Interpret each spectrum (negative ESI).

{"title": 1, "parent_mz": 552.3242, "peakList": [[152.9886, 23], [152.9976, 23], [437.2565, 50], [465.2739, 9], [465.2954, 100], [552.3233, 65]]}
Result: A weak lead: LPS 20:1, C26H50NO9P, [M-H]-. What was isolated is the M+2 isotope of that ion. Retention 3.7 min. Collision energy 30.

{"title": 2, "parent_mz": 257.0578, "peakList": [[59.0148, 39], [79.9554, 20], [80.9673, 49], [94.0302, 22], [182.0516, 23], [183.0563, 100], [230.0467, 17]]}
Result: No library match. No formula scored well. Mass differences fit HCN to 230.0467, C2H2O3 to 183.0563. Low-mass fragments fit 59.0148 C2H3O2-. Retention 3.8 min. Collision energy 30.

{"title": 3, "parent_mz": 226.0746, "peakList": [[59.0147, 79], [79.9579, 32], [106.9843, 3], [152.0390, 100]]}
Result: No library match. Formula candidates: C7H16NO5S- (score 0.86, explains 100%). The first would be C7H17NO5S as [M-H]-. Assuming C7H16NO5S-: assigned ions: 152.0390 C4H10NO3S-, 59.0147 C2H3O2-. Retention 3.8 min. Collision energy 30.

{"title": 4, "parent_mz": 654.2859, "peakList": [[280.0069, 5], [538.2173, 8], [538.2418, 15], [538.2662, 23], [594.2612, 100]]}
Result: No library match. Formula candidates: C24H48NO19- (score 0.11, explains 100%). Mass differences fit C2H4O2 to 594.2612. Retention 3.8 min. Collision energy 30.

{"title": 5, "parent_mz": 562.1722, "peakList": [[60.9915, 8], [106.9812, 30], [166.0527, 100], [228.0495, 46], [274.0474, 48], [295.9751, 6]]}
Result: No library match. Formula candidates: C27H32NO10S- (score 0.40, explains 100%). Retention 3.8 min. Collision energy 30.

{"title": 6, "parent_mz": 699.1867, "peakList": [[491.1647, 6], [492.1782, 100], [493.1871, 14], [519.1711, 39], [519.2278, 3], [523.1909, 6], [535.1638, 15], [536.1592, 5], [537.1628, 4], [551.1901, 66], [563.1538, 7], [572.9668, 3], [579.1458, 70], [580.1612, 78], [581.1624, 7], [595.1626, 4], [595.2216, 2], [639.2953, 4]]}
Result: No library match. No formula scored well. Retention 4.0 min. Collision energy 30.

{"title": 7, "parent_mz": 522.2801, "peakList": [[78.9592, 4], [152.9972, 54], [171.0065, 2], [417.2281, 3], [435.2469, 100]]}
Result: Ion formula C24H45NO9P-; adduct and structure open. Retention 3.8 min. Collision energy 30.

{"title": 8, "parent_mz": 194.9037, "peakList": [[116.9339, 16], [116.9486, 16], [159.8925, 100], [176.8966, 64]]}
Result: Reads as inorganic or metal-containing ion. Retention 4.0 min. Collision energy 30.

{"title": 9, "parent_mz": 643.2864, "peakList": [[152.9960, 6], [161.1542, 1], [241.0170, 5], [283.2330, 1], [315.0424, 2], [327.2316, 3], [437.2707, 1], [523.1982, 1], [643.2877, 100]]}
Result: Probably LPI 22:6, C31H49O12P, as [M-H]-. Retention 3.8 min. Collision energy 30.
Annotated peaks: 152.9960 C3H6O5P-; 161.1542 C9H21O2-; 523.1982 C22H36O12P-; 643.2877 C31H48O12P- (precursor)

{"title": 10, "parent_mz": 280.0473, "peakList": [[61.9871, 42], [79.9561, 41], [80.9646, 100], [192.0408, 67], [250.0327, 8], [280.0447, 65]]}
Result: Ion formula probably C9H14NO7S-. A better scan would help confirm this. Retention 3.8 min. Collision energy 30.
Annotated peaks: 80.9646 HO3S-

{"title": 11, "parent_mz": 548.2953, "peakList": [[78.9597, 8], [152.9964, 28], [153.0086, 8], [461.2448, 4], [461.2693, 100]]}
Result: C26H47NO9P-; most likely C26H48NO9P as [M-H]-. No structure assigned. Class: Glycerophospholipids. Retention 3.8 min. Collision energy 30.
Annotated peaks: 78.9597 O3P-; 152.9964 C3H6O5P-

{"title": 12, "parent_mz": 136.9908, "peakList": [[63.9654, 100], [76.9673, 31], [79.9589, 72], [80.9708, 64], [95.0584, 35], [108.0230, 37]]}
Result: Ion formula C3H5O4S-; adduct and structure open. A better scan would help confirm this. Much of the strong signal is not assigned to this ion. Retention 3.8 min. Collision energy 30.

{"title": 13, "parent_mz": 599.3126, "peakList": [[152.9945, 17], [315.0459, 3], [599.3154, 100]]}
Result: A weak lead: LPI 18:0, C27H53O12P, [M-H]-. A better scan would help confirm this. Retention 3.8 min. Collision energy 30.
Annotated peaks: 152.9945 C3H6O5P-; 599.3154 C27H52O12P- (precursor)

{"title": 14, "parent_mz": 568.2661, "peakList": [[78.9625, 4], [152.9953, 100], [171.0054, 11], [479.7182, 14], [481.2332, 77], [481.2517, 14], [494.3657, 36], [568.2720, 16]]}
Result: Probably LPS 22:6, C28H44NO9P, as [M-H]-. Retention 3.7 min. Collision energy 30.
Annotated peaks: 152.9953 C3H6O5P-; 171.0054 C3H8O6P-; 481.2332 C25H38O7P- (C3H5NO2 lost); 568.2720 C28H43NO9P- (precursor)

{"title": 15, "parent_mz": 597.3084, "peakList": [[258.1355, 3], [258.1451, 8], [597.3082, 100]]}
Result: A weak lead: LPI 18:1, C27H51O12P, [M-H]-. A better scan would help confirm this. Retention 3.9 min. Collision energy 30.

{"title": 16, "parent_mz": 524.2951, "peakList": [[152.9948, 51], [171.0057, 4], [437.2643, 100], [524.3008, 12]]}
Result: A weak lead: LPS 18:0, C24H48NO9P, [M-H]-. Retention 3.8 min. Collision energy 30.
Annotated peaks: 152.9948 C3H6O5P-; 171.0057 C3H8O6P-; 437.2643 C21H42O7P- (C3H5NO2 lost); 524.3008 C24H47NO9P- (precursor)

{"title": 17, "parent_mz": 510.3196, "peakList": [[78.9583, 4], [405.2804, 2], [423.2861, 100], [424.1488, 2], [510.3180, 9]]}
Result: Ion formula probably C24H49NO8P-. Class: Glycerophospholipids. Retention 3.8 min. Collision energy 30.
Annotated peaks: 423.2861 C21H44O6P- (C3H5NO2 lost); 510.3180 C24H49NO8P- (precursor)

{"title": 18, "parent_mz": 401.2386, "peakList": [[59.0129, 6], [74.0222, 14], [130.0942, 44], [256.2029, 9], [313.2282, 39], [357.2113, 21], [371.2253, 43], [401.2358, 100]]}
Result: C18H33N4O6-; most likely C18H34N4O6 as [M-H]-. No structure assigned. A better scan would help confirm this. Retention 3.9 min. Collision energy 30.
Annotated peaks: 59.0129 C2H3O2-; 256.2029 C13H26N3O2-; 357.2113 C16H29N4O5- (C2H4O lost); 371.2253 C17H31N4O5- (CH2O lost); 401.2358 C18H33N4O6- (precursor)

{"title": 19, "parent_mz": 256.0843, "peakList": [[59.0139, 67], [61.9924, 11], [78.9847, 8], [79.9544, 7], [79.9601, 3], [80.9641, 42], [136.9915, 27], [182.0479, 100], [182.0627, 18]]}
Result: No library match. Formula candidates: C11H15ClN3O2- (score 0.44, explains 90%); C8H18NO6S- (score 0.35, explains 82%). Low-mass fragments fit 59.0139 C2H3O2-. Retention 3.8 min. Collision energy 30.

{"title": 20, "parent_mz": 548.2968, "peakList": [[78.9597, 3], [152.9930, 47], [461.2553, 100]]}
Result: Ion formula C26H47NO9P-; adduct and structure open. A better scan would help confirm this. Retention 3.8 min. Collision energy 30.

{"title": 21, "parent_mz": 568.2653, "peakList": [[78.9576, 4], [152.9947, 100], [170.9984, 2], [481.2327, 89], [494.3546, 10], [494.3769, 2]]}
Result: A weak lead: LPS 22:6, C28H44NO9P, [M-H]-. Retention 3.7 min. Collision energy 30.
Annotated peaks: 152.9947 C3H6O5P-; 481.2327 C25H38O7P- (C3H5NO2 lost)

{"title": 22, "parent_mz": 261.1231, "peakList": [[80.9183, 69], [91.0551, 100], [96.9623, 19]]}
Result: Ion formula probably C14H17N2O3-. A better scan would help confirm this. Retention 3.7 min. Collision energy 30.
Annotated peaks: 91.0551 C7H7-

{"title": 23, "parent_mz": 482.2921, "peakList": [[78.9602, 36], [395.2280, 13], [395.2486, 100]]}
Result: Ion formula probably C22H45NO8P-. A better scan would help confirm this. Retention 3.9 min. Collision energy 30.

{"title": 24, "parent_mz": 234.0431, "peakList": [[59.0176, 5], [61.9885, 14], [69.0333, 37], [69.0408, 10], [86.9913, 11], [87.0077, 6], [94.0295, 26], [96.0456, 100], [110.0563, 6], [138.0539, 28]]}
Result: Ion formula C8H12NO5S-; adduct and structure open. A better scan would help confirm this. Retention 3.8 min. Collision energy 30.
Annotated peaks: 69.0333 C4H5O-; 86.9913 C3H3OS-; 87.0077 C3H3O3-; 94.0295 C5H4NO-; 96.0456 C5H6NO-

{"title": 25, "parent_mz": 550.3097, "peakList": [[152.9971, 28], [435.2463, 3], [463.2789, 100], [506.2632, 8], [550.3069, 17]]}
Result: C26H49NO9P-; most likely C26H50NO9P as [M-H]-. No structure assigned. Class: Glycerophospholipids. A better scan would help confirm this. Retention 3.7 min. Collision energy 30.
Annotated peaks: 152.9971 C3H6O5P-; 463.2789 C23H44O7P- (C3H5NO2 lost)

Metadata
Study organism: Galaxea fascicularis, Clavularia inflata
MS platform: ABI Sciex 6600 TripleTOF
Preparation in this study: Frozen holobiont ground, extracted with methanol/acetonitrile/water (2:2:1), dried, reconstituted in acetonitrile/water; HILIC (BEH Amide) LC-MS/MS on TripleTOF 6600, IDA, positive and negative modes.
Material: whole coral holobiont
Treatment: heat stress (33 °C)
Time: 72 h
Method: HILIC, negative mode
Sample: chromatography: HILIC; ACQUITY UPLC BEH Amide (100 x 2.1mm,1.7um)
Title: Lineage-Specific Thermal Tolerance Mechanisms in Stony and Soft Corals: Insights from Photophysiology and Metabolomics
